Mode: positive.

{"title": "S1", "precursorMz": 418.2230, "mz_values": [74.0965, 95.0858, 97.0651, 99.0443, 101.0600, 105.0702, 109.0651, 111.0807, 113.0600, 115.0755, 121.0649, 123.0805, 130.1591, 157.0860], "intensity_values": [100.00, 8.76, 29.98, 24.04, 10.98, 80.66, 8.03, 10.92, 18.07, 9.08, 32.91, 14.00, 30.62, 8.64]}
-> Formula candidates: C23H32NO6+ 0.76. If C23H32NO6+: fragment formulas: 157.0860 C8H13O3+, 130.1591 C8H20N+, 123.0805 C8H11O+, 121.0649 C8H9O+, 115.0755 C6H11O2+, 113.0600 C6H9O2+, 111.0807 C7H11O+, 109.0651 C7H9O+, 105.0702 C8H9+, 101.0600 C5H9O2+, 99.0443 C5H7O2+, 97.0651 C6H9O+, 95.0858 C7H11+, 74.0965 C4H12N+. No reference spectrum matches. Elutes at 6.0 min.

{"title": "S2", "precursorMz": 360.0935, "mz_values": [233.0458, 251.0555, 261.0403, 261.0754, 279.0507, 279.0863, 297.0613, 297.0974, 307.0455, 307.0815, 325.0559, 325.0927, 343.0664, 343.1031], "intensity_values": [13.57, 19.64, 25.07, 12.95, 47.09, 17.75, 35.13, 15.75, 44.75, 25.73, 100.00, 41.60, 55.66, 25.07], "assignment": ["C12H9O5+", "C12H11O6+", "C13H9O6+ (CH9NO4 lost)", "", "C13H11O7+ (CH7NO3 lost)", "", "C13H13O8+ (CH5NO2 lost)", "", "C14H11O8+ (2 H2O + NH3 lost)", "", "C14H13O9+ (H2O + NH3 lost)", "", "C14H15O10+ (NH3 lost)", ""]}
-> Ion C14H18NO10+, likely [M+NH4]+ of C14H14O10; structure open. Confidence 0.84. Elutes at 1.7 min.

{"title": "S3", "precursorMz": 400.3064, "mz_values": [74.0965, 130.1590, 301.1441, 319.1183, 319.1548, 329.1390, 337.1281, 337.1656, 347.1120, 347.1495, 365.1225, 365.1602, 383.1331, 383.1707], "intensity_values": [11.15, 100.00, 8.67, 8.91, 11.41, 7.86, 9.94, 5.45, 7.82, 17.99, 16.70, 22.55, 8.01, 7.73], "assignment": ["C4H12N+", "C8H20N+", "", "", "", "", "", "", "", "", "", "", "", ""]}
-> Tentative composition C22H42NO5+. Confidence 0.65. Elutes at 4.0 min.

{"title": "S4", "precursorMz": 300.2024, "mz_values": [74.0965, 89.0599, 133.0860, 177.1120, 219.1014, 237.0759, 237.1125, 247.0963, 265.0714, 265.1075, 282.0989, 283.0820, 283.1183, 283.1755], "intensity_values": [87.70, 100.00, 59.33, 15.27, 15.19, 11.91, 11.29, 16.63, 17.54, 32.59, 19.51, 19.78, 33.67, 56.74], "assignment": ["", "C4H9O2+", "C6H13O3+", "", "", "", "", "", "", "", "", "", "", "C12H27O7+ (NH3 lost)"]}
-> Tentative composition C12H30NO7+. Confidence 0.65. Elutes at 3.0 min.

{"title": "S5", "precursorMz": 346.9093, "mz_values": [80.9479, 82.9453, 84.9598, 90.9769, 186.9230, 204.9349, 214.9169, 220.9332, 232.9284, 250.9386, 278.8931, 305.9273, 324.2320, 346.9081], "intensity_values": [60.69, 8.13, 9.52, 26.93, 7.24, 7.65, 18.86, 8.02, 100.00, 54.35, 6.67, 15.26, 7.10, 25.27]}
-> Likely inorganic or metal-containing ion. Confidence 0.80. Elutes at 0.7 min.

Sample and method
Organism listed for the study: Cyanobacteria
Acquired on: Q Exactive
Study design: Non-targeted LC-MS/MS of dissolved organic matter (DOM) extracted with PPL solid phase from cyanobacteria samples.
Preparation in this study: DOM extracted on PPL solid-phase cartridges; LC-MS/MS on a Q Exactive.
Extract: PPL solid phase extraction
Material: dissolved organic matter PPL extract
Data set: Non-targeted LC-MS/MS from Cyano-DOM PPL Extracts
